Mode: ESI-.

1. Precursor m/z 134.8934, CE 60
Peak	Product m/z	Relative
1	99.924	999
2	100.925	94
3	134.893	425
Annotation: Likely inorganic or metal-containing ion. This scan alone may not settle the call. Estimated probability 0.78. Observed at 609 s.

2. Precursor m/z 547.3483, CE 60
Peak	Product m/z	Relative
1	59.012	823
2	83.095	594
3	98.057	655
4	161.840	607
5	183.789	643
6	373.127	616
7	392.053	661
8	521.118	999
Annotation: Best ion formula, uncertain: C28H51O10-. Some main peaks are unassigned, so the spectrum may be mixed. Observed at 606 s.

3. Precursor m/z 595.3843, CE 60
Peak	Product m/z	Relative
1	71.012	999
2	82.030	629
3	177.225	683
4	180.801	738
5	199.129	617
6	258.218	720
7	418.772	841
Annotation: Best ion formula, uncertain: C33H55O9-. This scan alone may not settle the call. Some main peaks are unassigned, so the spectrum may be mixed. Observed at 589 s.

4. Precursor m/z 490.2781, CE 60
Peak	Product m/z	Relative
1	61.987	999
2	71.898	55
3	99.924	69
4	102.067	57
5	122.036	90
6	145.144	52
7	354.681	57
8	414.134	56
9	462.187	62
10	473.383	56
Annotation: Best ion formula, uncertain: C25H41NNaO7-. This ion alone may not settle the call. Some main peaks are unassigned, so the spectrum may be mixed. Observed at 602 s.

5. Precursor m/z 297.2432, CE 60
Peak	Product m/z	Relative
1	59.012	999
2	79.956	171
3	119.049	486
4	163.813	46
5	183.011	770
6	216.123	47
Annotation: Best ion formula, uncertain: C18H33O3-. Observed at 604 s.

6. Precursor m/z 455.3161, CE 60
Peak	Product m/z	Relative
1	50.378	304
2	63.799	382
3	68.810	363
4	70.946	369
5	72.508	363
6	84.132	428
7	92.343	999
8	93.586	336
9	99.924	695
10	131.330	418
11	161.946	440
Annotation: Best ion formula, uncertain: C29H43O4-. Some main peaks are unassigned, so the spectrum may be mixed. Observed at 606 s.

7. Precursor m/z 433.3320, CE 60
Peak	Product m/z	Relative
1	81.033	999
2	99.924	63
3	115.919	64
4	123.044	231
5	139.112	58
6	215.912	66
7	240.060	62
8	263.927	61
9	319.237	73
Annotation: Best ion formula, uncertain: C27H45O4-. Observed at 600 s.

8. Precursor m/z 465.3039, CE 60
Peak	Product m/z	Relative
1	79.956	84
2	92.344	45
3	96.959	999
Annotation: Ion formula C27H45O4S-; adduct and structure open. Some main peaks are unassigned, so the spectrum may be mixed. Observed at 613 s.

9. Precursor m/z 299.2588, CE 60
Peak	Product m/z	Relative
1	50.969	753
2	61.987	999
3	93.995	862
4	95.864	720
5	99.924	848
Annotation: Ion formula C18H35O3-; adduct and structure open. Some main peaks are unassigned, so the spectrum may be mixed. Observed at 591 s.

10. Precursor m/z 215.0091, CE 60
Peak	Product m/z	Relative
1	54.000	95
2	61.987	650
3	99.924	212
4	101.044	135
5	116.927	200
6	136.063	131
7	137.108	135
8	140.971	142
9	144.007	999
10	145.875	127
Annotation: Likely inorganic or metal-containing ion. This scan alone may not settle the call. Estimated probability 0.78. Observed at 608 s.

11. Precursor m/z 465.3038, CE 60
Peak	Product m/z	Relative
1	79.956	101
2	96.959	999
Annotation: Ion formula C27H45O4S-; adduct and structure open. Observed at 600 s.

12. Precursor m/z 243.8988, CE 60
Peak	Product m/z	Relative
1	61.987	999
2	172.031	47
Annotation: Likely inorganic or metal-containing ion. Estimated probability 0.65. Observed at 598 s.

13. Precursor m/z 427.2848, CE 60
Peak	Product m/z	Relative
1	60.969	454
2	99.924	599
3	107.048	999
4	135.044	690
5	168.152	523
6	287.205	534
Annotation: Best ion formula, uncertain: C27H39O4-. Some main peaks are unassigned, so the spectrum may be mixed. Observed at 593 s.

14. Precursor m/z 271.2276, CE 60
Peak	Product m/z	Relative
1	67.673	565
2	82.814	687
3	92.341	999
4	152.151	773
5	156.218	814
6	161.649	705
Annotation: Best ion formula, uncertain: C16H31O3-. This scan alone may not settle the call. Some main peaks are unassigned, so the spectrum may be mixed. Observed at 604 s.

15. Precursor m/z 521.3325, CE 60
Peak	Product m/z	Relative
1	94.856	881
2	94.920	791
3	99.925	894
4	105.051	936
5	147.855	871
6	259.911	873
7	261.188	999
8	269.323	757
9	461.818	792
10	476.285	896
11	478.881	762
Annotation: Best ion formula, uncertain: C26H49O10-. This scan alone may not settle the call. Some main peaks are unassigned, so the spectrum may be mixed. Observed at 598 s.

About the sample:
Sample origin: Rattus norvegicus
MS platform: Thermo Q Exactive Orbitrap
Time: 2 weeks
Material: feces
Health: CCl4-induced liver fibrosis
Treatment: Rhododendron molle extract
Dose: 0.315 g/kg body weight
Dataset: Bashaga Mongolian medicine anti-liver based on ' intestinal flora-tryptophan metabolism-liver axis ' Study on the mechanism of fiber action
